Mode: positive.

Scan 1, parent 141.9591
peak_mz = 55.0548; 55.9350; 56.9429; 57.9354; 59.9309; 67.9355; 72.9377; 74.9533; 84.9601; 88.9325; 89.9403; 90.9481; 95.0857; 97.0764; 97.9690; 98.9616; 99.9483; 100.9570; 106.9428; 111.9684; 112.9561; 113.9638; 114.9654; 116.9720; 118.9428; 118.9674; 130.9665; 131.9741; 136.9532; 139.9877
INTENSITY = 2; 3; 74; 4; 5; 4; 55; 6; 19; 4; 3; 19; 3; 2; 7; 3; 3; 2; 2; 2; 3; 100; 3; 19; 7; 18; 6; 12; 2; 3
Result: Likely inorganic or metal-containing ion. It comes off at 86 s.

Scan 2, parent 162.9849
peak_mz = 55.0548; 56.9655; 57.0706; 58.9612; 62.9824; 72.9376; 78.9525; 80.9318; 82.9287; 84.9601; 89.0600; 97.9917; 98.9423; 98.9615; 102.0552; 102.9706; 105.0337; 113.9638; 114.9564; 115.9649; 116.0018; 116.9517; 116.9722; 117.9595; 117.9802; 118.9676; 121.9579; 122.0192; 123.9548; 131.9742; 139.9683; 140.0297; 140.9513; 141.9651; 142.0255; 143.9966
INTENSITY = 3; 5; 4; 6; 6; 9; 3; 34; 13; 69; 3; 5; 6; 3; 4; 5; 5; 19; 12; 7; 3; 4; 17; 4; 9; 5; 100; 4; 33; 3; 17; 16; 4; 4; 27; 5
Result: Likely inorganic or metal-containing ion. It comes off at 87 s.

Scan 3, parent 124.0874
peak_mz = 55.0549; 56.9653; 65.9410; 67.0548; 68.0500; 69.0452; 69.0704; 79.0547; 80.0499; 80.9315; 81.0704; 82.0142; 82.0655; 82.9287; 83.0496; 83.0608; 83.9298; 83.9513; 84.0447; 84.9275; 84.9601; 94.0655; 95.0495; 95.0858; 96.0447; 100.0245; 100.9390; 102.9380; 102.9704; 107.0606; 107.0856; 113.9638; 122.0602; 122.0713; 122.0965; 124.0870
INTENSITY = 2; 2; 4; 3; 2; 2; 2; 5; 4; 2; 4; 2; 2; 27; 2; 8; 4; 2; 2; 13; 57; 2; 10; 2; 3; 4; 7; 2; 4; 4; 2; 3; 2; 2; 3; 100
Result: Tentative composition C6H10N3+. The call may need more than this one scan. It comes off at 87 s.

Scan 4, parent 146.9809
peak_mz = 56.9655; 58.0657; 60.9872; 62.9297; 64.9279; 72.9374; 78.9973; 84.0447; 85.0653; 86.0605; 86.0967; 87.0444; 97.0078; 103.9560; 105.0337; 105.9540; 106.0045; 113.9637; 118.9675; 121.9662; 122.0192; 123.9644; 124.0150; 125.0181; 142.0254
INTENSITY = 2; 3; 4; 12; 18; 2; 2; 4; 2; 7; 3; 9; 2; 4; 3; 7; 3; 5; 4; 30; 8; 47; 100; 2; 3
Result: Likely inorganic or metal-containing ion. This scan alone may not settle the call. It comes off at 87 s.

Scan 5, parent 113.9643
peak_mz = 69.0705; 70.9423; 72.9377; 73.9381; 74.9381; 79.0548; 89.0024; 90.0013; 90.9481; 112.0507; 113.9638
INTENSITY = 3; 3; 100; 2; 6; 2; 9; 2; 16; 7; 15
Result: Likely inorganic or metal-containing ion. It comes off at 87 s.

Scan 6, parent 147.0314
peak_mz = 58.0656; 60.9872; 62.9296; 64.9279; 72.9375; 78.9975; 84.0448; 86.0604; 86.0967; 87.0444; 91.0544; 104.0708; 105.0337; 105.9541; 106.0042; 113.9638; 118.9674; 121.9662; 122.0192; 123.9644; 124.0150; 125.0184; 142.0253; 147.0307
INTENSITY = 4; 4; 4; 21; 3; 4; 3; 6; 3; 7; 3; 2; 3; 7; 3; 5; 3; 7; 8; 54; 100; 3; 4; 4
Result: Likely inorganic or metal-containing ion. It comes off at 88 s.

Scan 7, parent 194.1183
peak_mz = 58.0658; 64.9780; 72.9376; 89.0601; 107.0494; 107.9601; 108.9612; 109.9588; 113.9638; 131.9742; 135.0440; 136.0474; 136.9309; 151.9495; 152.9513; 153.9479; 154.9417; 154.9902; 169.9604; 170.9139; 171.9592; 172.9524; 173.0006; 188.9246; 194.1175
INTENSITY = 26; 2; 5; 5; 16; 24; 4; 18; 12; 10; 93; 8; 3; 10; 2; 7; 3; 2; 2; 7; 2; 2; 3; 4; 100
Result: Precursor loses C3H9N to 135.0440. Likely formula C11H15NO2 ([M+H]+, ion C11H16NO2+). It comes off at 88 s.

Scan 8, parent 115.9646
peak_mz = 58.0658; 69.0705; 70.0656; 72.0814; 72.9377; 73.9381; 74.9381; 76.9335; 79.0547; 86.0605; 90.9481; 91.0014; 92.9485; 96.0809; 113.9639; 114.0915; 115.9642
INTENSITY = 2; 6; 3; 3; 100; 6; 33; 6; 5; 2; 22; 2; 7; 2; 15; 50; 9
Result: No formula scored well. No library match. It comes off at 88 s.

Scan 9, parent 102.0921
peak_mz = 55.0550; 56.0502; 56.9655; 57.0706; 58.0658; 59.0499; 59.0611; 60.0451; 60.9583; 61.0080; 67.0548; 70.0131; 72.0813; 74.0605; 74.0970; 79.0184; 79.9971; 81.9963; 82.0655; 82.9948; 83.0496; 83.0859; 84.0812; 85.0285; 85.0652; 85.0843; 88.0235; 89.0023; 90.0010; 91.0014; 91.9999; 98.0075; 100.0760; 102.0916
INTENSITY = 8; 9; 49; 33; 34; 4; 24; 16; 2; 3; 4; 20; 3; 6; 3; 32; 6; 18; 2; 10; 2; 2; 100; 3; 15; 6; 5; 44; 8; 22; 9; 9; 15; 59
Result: Precursor loses NH3 to 85.0652, H2O to 84.0812, C3H6 to 60.0451, CH3NO to 57.0706. The ion is C5H12NO+. It comes off at 88 s.

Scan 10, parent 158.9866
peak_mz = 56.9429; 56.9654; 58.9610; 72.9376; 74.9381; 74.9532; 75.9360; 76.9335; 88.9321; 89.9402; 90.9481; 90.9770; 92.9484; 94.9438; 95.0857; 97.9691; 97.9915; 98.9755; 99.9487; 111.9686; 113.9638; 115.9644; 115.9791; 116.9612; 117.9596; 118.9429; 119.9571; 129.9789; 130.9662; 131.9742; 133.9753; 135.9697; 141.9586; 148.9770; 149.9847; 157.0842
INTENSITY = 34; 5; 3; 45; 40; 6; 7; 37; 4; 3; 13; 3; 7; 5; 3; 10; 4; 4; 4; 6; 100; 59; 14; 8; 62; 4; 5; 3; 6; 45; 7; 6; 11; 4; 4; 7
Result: Likely inorganic or metal-containing ion. It comes off at 88 s.

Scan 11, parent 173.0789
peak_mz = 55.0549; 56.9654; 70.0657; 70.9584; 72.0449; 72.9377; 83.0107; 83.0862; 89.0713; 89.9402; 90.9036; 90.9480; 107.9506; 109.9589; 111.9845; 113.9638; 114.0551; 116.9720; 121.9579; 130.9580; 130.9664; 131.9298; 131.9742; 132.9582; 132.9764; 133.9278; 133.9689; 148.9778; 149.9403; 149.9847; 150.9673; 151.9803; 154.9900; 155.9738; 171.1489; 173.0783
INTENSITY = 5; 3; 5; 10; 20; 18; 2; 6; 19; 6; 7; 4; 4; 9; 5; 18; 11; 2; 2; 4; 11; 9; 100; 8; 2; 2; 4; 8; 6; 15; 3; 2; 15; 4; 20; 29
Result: Low-mass fragments fit 114.0551 C5H8NO2+, 70.0657 C4H8N+. No formula scored well. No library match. It comes off at 89 s.

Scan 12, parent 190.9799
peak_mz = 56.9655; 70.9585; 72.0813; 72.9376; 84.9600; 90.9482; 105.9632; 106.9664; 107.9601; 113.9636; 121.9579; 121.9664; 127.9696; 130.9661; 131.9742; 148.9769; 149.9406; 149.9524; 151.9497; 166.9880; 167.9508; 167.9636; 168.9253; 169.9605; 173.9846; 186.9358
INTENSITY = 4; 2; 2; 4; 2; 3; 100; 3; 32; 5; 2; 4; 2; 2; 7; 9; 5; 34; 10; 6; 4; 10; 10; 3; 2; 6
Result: Likely inorganic or metal-containing ion. It comes off at 89 s.

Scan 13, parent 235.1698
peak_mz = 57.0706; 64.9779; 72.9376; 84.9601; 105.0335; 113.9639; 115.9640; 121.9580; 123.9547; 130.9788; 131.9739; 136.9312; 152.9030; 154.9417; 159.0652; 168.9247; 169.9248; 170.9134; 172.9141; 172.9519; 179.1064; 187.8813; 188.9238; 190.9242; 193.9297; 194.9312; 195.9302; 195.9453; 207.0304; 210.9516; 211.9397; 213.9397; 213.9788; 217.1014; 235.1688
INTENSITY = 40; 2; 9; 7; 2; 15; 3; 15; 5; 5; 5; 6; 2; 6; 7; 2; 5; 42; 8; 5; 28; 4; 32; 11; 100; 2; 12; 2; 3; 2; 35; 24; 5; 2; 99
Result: Precursor loses C4H8 to 179.1064. Tentative composition C15H23O2+. Much of the strong signal is not assigned to this ion. It comes off at 89 s.

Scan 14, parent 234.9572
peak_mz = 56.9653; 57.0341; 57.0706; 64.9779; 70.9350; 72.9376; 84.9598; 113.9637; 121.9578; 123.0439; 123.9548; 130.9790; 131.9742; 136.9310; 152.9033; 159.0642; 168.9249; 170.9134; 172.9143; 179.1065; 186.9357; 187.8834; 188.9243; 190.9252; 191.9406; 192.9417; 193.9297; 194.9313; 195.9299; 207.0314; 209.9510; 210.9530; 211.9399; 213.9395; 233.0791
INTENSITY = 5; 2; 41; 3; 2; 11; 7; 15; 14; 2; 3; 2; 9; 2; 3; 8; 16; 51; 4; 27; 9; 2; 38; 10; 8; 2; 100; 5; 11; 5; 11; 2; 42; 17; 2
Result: Likely inorganic or metal-containing ion. It comes off at 90 s.

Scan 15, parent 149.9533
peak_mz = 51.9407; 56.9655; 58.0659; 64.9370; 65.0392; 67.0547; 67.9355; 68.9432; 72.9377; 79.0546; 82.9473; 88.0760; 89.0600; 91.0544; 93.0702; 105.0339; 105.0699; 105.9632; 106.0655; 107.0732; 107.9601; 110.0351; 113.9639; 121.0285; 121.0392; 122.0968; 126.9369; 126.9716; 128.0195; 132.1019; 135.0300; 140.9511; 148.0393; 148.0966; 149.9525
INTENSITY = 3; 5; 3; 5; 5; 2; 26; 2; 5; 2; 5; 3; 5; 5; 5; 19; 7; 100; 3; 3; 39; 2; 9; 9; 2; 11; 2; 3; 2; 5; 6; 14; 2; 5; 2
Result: Likely inorganic or metal-containing ion. This scan alone may not settle the call. It comes off at 91 s.

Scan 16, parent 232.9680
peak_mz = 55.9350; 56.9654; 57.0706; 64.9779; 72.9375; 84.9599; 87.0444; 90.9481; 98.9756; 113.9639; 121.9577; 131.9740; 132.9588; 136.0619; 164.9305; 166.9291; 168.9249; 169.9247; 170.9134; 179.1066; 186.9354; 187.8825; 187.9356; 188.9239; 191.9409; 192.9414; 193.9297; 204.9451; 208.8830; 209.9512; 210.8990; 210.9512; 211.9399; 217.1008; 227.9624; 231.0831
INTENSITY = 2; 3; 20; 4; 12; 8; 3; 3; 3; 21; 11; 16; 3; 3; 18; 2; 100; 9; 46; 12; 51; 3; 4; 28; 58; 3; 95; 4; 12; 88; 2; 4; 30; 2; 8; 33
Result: Likely inorganic or metal-containing ion. It comes off at 91 s.

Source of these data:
Mass spectrometer: Q Exactive Plus
Study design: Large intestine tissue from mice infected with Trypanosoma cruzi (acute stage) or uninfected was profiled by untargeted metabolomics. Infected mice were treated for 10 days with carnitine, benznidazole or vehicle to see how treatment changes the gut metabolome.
Run details: method: C8 reverse phase, positive mode ddMS2, Q Exactive Plus; run type: standard
Project: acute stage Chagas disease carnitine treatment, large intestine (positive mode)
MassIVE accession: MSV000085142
